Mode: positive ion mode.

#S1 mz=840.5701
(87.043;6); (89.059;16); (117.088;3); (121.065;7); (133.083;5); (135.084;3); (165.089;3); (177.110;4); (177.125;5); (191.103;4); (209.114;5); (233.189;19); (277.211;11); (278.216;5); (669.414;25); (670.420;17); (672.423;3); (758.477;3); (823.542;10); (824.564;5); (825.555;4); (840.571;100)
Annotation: Composition C42H82NO15+; not identified further. A better scan would help confirm this. It comes off at 13.3 min.

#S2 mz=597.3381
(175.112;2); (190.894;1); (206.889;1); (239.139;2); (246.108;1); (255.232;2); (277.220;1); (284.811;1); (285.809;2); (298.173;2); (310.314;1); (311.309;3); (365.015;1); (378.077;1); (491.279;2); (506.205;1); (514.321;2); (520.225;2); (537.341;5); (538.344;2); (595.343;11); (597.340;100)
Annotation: Composition C30H54KO9+; not identified further. Another ion of the same compound would help confirm this. It comes off at 13.3 min.

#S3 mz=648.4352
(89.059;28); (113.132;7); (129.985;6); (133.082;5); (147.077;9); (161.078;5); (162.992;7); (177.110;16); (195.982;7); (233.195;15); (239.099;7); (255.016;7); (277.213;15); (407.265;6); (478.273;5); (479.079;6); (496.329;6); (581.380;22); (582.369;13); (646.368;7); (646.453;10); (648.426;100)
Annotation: Ion formula probably C33H62NO11+. The call may need more than this one scan. It comes off at 13.3 min.
Annotated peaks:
- 648.426 = C33H62NO11+ precursor
- 407.265 = C20H39O8+
- 277.213 = C18H29O2+
- 177.110 = C8H17O4+
- 113.132 = C8H17+
- 89.059 = C4H9O2+

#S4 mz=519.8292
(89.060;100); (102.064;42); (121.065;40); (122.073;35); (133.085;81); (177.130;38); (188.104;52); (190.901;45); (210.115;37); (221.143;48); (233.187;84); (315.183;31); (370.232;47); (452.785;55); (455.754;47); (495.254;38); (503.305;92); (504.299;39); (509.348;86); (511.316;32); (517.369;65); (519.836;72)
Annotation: By mass alone: 89.060 C4H9O2+. It comes off at 13.3 min.

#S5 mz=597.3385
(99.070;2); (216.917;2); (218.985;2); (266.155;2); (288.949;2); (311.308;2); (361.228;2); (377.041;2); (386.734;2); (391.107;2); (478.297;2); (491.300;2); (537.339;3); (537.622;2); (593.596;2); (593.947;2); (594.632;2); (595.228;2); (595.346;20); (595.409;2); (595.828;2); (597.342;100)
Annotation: Composition C30H54KO9+; not identified further. Another ion of the same compound would help confirm this. It comes off at 13.3 min.

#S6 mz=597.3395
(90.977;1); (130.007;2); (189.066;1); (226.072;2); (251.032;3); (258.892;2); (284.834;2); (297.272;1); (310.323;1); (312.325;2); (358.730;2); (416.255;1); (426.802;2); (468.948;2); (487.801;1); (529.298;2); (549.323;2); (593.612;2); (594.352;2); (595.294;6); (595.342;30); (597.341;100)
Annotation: Composition C30H54KO9+; not identified further. Another ion of the same compound would help confirm this. It comes off at 13.3 min.

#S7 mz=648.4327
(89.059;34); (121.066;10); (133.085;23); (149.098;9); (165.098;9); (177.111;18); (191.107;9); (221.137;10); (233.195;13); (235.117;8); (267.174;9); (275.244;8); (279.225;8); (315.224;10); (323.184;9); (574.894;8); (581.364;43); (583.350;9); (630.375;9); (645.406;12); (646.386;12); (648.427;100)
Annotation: Ion formula probably C33H62NO11+. The call may need more than this one scan. It comes off at 13.3 min.
Annotated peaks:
- 648.427 = C33H62NO11+ precursor
- 581.364 = C32H53O9+ loss of CH9NO2
- 323.184 = C18H27O5+
- 267.174 = C19H23O+
- 235.117 = C10H19O6+
- 221.137 = C10H21O5+
- 191.107 = C12H15O2+
- 177.111 = C8H17O4+
- 133.085 = C6H13O3+
- 89.059 = C4H9O2+

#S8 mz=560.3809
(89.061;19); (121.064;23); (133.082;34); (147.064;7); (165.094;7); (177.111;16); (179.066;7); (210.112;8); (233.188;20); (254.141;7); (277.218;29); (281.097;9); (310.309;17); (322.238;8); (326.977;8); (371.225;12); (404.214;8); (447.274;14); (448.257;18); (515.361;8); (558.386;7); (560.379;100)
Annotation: Ion formula probably C29H54NO9+. The call may need more than this one scan. It comes off at 13.3 min.
Annotated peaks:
- 560.379 = C29H54NO9+ precursor
- 448.257 = C21H38NO9+
- 447.274 = C26H39O6+
- 371.225 = C16H35O9+
- 322.238 = C19H32NO3+
- 310.309 = C20H40NO+
- 277.218 = C18H29O2+
- 233.188 = C16H25O+
- 210.112 = C11H16NO3+
- 177.111 = C8H17O4+
- 147.064 = C6H11O4+
- 121.064 = C8H9O+

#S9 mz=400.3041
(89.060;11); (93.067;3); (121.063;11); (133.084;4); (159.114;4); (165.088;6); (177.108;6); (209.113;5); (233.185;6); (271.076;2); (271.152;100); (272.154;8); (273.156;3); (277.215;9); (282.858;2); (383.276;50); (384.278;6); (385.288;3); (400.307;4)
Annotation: Tentatively Triton X-45(n=4), CC(C)(C)CC(C)(C)c1ccc(OCCOCCOCCOCCO)cc1 (C22H38O5, [M+NH4]+). Class: Benzene and substituted derivatives. A better scan would help confirm this. It comes off at 13.3 min.
Annotated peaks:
- 400.307 = C22H42NO5+ precursor
- 383.276 = C22H39O5+ loss of NH3
- 271.152 = C14H23O5+
- 121.063 = C8H9O+
Chance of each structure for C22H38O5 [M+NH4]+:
- Triton X-45(n=4), CC(C)(C)CC(C)(C)c1ccc(OCCOCCOCCOCCO)cc1 52%
- something else 48%

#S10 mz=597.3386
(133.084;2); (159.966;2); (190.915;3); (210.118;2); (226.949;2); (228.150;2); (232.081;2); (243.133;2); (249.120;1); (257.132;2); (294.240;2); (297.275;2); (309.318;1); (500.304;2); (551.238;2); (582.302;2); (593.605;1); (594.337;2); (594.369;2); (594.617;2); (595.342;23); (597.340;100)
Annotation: Composition C30H54KO9+; not identified further. Another ion of the same compound would help confirm this. It comes off at 13.4 min.

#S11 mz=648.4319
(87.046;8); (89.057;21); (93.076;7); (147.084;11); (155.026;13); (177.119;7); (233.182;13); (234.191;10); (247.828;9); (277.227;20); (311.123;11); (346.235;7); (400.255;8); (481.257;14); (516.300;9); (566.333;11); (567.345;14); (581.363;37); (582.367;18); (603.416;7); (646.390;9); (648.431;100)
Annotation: Ion formula probably C33H62NO11+. The call may need more than this one scan. It comes off at 13.4 min.

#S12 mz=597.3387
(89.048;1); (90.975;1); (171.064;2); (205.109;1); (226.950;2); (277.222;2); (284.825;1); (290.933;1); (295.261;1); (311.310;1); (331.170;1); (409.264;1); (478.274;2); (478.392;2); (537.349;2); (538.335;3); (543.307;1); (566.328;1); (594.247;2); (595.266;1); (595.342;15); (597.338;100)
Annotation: Composition C30H54KO9+; not identified further. Another ion of the same compound would help confirm this. It comes off at 13.4 min.

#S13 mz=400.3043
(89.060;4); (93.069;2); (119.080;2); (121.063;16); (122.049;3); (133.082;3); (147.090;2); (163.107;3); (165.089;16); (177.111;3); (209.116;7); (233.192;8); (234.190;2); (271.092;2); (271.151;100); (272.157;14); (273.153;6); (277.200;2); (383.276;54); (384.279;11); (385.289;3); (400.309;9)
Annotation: Tentatively Triton X-45(n=4), CC(C)(C)CC(C)(C)c1ccc(OCCOCCOCCOCCO)cc1 (C22H38O5, [M+NH4]+). Class: Benzene and substituted derivatives. A better scan would help confirm this. It comes off at 13.4 min.
Annotated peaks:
- 383.276 = C22H39O5+ loss of NH3
- 271.151 = C14H23O5+
- 209.116 = C12H17O3+
Chance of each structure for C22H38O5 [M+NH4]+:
- Triton X-45(n=4), CC(C)(C)CC(C)(C)c1ccc(OCCOCCOCCOCCO)cc1 52%
- something else 48%

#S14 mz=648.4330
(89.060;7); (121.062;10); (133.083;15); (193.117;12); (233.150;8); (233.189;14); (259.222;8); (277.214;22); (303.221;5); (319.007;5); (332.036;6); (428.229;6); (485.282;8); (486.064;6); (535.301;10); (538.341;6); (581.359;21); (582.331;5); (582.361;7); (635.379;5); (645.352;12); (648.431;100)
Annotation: Ion formula probably C33H62NO11+. The call may need more than this one scan. It comes off at 13.4 min.

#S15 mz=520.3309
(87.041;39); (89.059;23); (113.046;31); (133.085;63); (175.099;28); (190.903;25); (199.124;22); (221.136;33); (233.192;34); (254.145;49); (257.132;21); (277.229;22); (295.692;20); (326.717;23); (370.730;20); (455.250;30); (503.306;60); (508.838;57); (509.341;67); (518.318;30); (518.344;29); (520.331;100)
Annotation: Ion formula probably C22H50NO12+. It comes off at 13.4 min.

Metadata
Sample origin: Citrus sinensis
MS platform: maXis 4G
Extract: ethanol (100%)
Material: leaf
Title: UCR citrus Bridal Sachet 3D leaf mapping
Keywords: citrus, orange, HLB, greening, leaf
